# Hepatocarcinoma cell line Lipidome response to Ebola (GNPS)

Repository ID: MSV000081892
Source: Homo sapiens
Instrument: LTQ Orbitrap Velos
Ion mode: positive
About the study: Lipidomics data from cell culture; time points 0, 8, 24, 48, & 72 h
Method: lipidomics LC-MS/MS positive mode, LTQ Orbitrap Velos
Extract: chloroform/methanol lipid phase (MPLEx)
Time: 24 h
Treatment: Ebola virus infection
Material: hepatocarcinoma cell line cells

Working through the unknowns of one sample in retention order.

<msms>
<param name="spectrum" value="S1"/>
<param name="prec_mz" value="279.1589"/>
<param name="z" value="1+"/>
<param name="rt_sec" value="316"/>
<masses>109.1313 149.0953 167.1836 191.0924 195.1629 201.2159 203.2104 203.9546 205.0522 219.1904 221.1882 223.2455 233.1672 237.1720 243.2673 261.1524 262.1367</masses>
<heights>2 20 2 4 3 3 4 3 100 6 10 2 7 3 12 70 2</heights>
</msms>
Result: Ion formula C16H23O4+; adduct and structure open. This scan alone may not settle the call. Some main peaks are unassigned, so the spectrum may be mixed.

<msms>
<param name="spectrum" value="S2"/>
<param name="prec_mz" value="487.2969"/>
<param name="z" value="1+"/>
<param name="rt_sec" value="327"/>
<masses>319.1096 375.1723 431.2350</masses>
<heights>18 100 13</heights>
<assignment>"C17H20O4P+" "C21H28O4P+" "C25H36O4P+ (loss of C4H8)"</assignment>
</msms>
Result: [M+H]+ of C29H43O4P; best candidate, uncertain: CC(C)(C)c1cc2c(c(C(C)(C)C)c1)OP(=O)(O)Oc1c(cc(C(C)(C)C)cc1C(C)(C)C)C2. Class: Organic phosphoric acids and derivatives. Estimated probability 0.54.
Chance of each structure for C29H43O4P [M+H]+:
  54% CC(C)(C)c1cc2c(c(C(C)(C)C)c1)OP(=O)(O)Oc1c(cc(C(C)(C)C)cc1C(C)(C)C)C2
  4% CC(C)(C)c1ccc2c(C(C)(C)C)c1Cc1c(C(C)(C)C)ccc(c1C(C)(C)C)OP(=O)(O)O2
  4% COP1(=O)Oc2c(cc(C(C)(C)C)cc2C(C)(C)C)-c2cc(C(C)(C)C)cc(C(C)(C)C)c2O1
  4% CC(C)(C)c1cc2c(c(C(C)(C)C)c1)Cc1c(cc(C(C)(C)C)cc1C(C)(C)C)OP(=O)(O)O2
  34% not listed

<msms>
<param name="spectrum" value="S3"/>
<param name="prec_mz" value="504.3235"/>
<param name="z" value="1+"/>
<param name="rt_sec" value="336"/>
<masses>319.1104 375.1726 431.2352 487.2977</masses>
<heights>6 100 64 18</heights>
<assignment>"C17H20O4P+" "C21H28O4P+" "C25H36O4P+ (loss of C4H11N)" "C29H44O4P+ (loss of NH3)"</assignment>
</msms>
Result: Tentative composition C29H47NO4P+. Estimated probability 0.59.
Chance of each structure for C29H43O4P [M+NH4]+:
  47% CC(C)(C)c1cc2c(c(C(C)(C)C)c1)OP(=O)(O)Oc1c(cc(C(C)(C)C)cc1C(C)(C)C)C2
  53% not listed

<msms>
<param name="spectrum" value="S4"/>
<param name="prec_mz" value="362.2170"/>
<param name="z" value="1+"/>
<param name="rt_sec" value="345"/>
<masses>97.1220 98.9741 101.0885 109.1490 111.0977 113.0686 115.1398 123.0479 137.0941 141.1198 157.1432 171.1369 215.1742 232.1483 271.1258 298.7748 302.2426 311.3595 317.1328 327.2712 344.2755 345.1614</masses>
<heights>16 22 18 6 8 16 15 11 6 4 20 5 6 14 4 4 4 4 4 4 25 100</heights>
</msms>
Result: Ion formula C17H32NO7+; adduct and structure open. This scan alone may not settle the call. Some main peaks are unassigned, so the spectrum may be mixed.

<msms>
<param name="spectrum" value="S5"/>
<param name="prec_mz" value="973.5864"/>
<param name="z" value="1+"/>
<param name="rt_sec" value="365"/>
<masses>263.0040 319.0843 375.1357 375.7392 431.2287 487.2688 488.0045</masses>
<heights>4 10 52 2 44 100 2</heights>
<assignment>"" "" "C20H24O5P+" "" "" "" ""</assignment>
</msms>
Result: Tentative composition C58H87O8P2+. This scan alone may not settle the call. Estimated probability 0.82.
Chance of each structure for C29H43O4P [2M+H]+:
  30% CC(C)(C)c1cc2c(c(C(C)(C)C)c1)OP(=O)(O)Oc1c(cc(C(C)(C)C)cc1C(C)(C)C)C2
  70% not listed

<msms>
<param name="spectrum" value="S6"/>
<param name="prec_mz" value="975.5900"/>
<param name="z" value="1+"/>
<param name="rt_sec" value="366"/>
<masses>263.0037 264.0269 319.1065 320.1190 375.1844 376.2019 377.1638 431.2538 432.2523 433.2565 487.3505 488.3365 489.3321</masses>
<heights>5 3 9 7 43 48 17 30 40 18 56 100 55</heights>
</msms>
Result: Tentative composition C58H87O8P2+. The selected precursor is its M+2 isotope peak.

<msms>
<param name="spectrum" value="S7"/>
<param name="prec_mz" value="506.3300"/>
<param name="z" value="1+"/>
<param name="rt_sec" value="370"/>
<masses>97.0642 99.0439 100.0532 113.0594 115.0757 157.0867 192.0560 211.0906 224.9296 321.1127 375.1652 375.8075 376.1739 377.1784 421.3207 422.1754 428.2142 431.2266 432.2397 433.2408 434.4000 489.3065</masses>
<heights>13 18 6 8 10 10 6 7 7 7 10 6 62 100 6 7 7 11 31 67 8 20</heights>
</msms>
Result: By mass alone: 157.0867 C8H13O3+, 115.0757 C6H11O2+, 99.0439 C5H7O2+.

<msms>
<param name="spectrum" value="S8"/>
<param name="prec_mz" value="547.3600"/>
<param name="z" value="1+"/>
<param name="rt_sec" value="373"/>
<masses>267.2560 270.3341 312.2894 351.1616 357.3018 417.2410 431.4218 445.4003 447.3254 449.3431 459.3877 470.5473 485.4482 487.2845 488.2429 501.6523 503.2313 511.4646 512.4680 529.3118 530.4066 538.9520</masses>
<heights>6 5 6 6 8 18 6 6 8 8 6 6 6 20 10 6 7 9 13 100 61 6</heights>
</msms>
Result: Tentative composition C30H52NaO7+. This scan alone may not settle the call. Some main peaks are unassigned, so the spectrum may be mixed.

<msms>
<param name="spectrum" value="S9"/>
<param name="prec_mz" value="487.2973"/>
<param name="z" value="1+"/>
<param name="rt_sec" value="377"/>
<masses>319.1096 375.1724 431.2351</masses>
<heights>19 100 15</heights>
<assignment>"C17H20O4P+" "C21H28O4P+" "C25H36O4P+ (loss of C4H8)"</assignment>
</msms>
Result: [M+H]+ of C29H43O4P; best candidate, uncertain: CC(C)(C)c1cc2c(c(C(C)(C)C)c1)OP(=O)(O)Oc1c(cc(C(C)(C)C)cc1C(C)(C)C)C2. Class: Organic phosphoric acids and derivatives. Estimated probability 0.54.
Chance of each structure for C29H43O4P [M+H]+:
  54% CC(C)(C)c1cc2c(c(C(C)(C)C)c1)OP(=O)(O)Oc1c(cc(C(C)(C)C)cc1C(C)(C)C)C2
  4% CC(C)(C)c1ccc2c(C(C)(C)C)c1Cc1c(C(C)(C)C)ccc(c1C(C)(C)C)OP(=O)(O)O2
  4% COP1(=O)Oc2c(cc(C(C)(C)C)cc2C(C)(C)C)-c2cc(C(C)(C)C)cc(C(C)(C)C)c2O1
  4% CC(C)(C)c1cc2c(c(C(C)(C)C)c1)Cc1c(cc(C(C)(C)C)cc1C(C)(C)C)OP(=O)(O)O2
  34% not listed

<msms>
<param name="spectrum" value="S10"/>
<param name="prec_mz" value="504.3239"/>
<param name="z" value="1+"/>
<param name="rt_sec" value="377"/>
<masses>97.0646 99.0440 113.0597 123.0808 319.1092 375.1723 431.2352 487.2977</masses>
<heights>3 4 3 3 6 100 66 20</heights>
<assignment>"" "" "" "" "C17H20O4P+" "C21H28O4P+" "C25H36O4P+ (loss of C4H11N)" "C29H44O4P+ (loss of NH3)"</assignment>
</msms>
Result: Tentative composition C29H47NO4P+. Estimated probability 0.59.
Chance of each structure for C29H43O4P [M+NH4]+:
  47% CC(C)(C)c1cc2c(c(C(C)(C)C)c1)OP(=O)(O)Oc1c(cc(C(C)(C)C)cc1C(C)(C)C)C2
  53% not listed

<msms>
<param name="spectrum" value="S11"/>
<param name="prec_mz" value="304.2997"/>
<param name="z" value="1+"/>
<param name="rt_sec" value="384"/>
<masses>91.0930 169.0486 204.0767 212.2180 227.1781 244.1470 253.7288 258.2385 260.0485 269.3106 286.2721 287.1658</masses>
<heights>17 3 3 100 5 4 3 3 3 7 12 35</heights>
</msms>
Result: Ion formula C21H38N+; adduct and structure open. This scan alone may not settle the call.

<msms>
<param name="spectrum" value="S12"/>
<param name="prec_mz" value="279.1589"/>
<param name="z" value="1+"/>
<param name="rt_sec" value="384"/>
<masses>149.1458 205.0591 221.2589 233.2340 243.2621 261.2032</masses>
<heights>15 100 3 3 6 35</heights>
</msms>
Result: Tentative composition C16H23O4+. This scan alone may not settle the call. Some main peaks are unassigned, so the spectrum may be mixed.

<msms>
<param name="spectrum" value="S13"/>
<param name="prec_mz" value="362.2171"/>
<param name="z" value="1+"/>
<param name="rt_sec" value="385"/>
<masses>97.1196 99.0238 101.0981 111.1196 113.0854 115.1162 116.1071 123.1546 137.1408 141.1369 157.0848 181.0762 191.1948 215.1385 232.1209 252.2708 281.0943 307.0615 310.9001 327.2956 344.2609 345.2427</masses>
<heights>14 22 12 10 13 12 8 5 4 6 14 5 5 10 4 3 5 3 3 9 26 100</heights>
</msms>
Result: Ion formula C17H32NO7+; adduct and structure open. This scan alone may not settle the call. Some main peaks are unassigned, so the spectrum may be mixed.

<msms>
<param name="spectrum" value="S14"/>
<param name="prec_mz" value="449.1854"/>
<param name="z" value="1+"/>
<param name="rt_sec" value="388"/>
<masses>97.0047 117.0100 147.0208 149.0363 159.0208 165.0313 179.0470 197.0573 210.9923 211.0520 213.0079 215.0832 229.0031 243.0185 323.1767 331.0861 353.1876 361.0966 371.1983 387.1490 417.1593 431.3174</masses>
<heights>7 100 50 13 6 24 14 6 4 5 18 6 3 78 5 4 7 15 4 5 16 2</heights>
<assignment>"CH6O3P+" "" "C5H8O3P+" "C5H10O3P+" "C6H8O3P+" "C5H10O4P+" "C6H12O4P+" "" "C5H9O5P2+" "C10H12O3P+" "C5H11O5P2+" "C10H16O3P+" "" "C6H13O6P2+" "C18H28O3P+" "" "C19H30O4P+ (loss of CH5O3P)" "C15H23O6P2+ (loss of C5H12O)" "" "C18H29O5P2+ (loss of C2H6O2)" "C19H31O6P2+ (loss of CH4O)" ""</assignment>
</msms>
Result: Tentative composition C20H35O7P2+. Estimated probability 0.58.

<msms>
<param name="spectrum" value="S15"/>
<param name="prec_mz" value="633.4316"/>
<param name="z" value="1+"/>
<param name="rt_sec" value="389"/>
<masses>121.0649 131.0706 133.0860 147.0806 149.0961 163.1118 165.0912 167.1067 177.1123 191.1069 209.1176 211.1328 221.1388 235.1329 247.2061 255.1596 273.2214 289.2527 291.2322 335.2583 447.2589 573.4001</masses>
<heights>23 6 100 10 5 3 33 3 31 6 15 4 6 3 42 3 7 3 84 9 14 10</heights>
<assignment>"C8H9O+" "C6H11O3+" "C6H13O3+" "C10H11O+" "C10H13O+" "" "C10H13O2+" "" "C8H17O4+" "C12H15O2+" "C12H17O3+" "" "C10H21O5+" "" "C17H27O+" "" "C19H29O+" "" "C19H31O2+" "C21H35O3+" "C22H39O9+" "C31H57O9+ (loss of CH4N2O)"</assignment>
</msms>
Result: Tentative composition C32H61N2O10+. Estimated probability 0.57.
Chance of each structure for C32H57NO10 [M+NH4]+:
  18% CCCCCCCCCc1ccc(OCCOCCOCCOCCOCCOCCOCCOCCOC(N)=O)cc1 (in silico)
  82% not listed

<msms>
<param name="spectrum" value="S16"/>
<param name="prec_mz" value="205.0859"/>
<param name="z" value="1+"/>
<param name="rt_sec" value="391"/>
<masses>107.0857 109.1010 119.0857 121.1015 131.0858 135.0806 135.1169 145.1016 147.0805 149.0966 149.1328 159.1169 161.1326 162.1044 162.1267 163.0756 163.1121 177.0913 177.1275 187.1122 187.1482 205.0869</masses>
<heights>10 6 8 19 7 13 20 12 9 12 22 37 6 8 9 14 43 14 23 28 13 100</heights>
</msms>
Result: Ion formula C12H13O3+; adduct and structure open. This scan alone may not settle the call.

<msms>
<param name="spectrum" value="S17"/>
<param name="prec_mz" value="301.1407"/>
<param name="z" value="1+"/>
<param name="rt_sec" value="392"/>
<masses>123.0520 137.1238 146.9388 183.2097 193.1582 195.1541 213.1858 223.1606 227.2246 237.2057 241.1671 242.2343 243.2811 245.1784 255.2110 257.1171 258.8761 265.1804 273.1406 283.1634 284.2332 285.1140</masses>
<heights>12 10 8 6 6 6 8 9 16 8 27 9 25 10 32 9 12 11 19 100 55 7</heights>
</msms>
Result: Tentative composition C16H22NaO4+. Some main peaks are unassigned, so the spectrum may be mixed.

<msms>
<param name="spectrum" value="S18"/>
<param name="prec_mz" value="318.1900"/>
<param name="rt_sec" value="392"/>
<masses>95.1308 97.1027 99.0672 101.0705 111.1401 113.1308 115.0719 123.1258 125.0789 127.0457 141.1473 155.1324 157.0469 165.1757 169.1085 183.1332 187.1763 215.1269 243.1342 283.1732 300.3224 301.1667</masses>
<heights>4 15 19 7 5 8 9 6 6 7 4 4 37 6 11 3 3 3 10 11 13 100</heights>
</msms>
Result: Ion formula C15H28NO6+; adduct and structure open. This scan alone may not settle the call.

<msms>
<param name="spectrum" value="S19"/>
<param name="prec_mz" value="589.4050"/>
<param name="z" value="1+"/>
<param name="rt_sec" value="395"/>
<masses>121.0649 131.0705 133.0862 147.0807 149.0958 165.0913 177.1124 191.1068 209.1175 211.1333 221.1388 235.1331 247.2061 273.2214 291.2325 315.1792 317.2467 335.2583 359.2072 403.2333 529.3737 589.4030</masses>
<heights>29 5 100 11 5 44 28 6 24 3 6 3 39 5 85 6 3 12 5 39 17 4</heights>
<assignment>"C8H9O+" "C6H11O3+" "C6H13O3+" "C10H11O+" "C10H13O+" "C10H13O2+" "C8H17O4+" "C12H15O2+" "C12H17O3+" "" "C10H21O5+" "" "C17H27O+" "C19H29O+" "C19H31O2+" "C16H27O6+" "" "C21H35O3+" "C18H31O7+" "C20H35O8+" "C29H53O8+ (loss of CH4N2O)" "precursor"</assignment>
</msms>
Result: C30H57N2O9+; most likely C30H53NO9 as [M+NH4]+. No structure assigned. Estimated probability 0.80.
Chance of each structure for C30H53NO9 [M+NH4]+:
  11% CCCCCCCCCc1ccc(OCCOCCOCCOCCOCCOCCOCCOC(N)=O)cc1 (in silico)
  89% not listed

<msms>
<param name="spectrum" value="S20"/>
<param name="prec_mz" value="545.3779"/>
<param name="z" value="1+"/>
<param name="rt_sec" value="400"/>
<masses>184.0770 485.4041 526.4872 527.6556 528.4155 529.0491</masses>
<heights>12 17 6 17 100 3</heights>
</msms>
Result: Tentative composition C28H53N2O8+. This scan alone may not settle the call. Some main peaks are unassigned, so the spectrum may be mixed.

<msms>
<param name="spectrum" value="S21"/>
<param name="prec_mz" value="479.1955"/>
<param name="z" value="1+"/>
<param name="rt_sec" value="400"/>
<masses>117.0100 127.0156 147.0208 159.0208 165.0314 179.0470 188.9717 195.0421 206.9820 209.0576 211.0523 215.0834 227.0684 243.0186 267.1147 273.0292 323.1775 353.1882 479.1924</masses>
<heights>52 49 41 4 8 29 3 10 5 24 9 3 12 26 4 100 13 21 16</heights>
<assignment>"" "C2H8O4P+" "C5H8O3P+" "" "C5H10O4P+" "C6H12O4P+" "" "C6H12O5P+" "C2H9O7P2+" "C7H14O5P+" "C10H12O3P+" "" "" "C6H13O6P2+" "" "C7H15O7P2+" "C18H28O3P+" "C19H30O4P+" "precursor"</assignment>
</msms>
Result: C21H37O8P2+; most likely C21H36O8P2 as [M+H]+. No structure assigned. Estimated probability 0.81.
Chance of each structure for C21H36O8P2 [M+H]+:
  13% COP(=O)(OC)OCC1(CO)COP(Oc2ccc(C(C)(C)C)cc2C(C)(C)C)OC1 (in silico)
  87% not listed

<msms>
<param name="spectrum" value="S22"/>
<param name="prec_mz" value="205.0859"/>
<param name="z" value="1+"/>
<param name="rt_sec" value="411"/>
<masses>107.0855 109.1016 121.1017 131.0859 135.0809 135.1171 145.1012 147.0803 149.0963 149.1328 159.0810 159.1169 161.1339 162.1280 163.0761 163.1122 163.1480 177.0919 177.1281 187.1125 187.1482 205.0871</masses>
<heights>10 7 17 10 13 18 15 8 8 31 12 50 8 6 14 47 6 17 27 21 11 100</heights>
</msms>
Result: Tentative composition C12H13O3+. This scan alone may not settle the call.
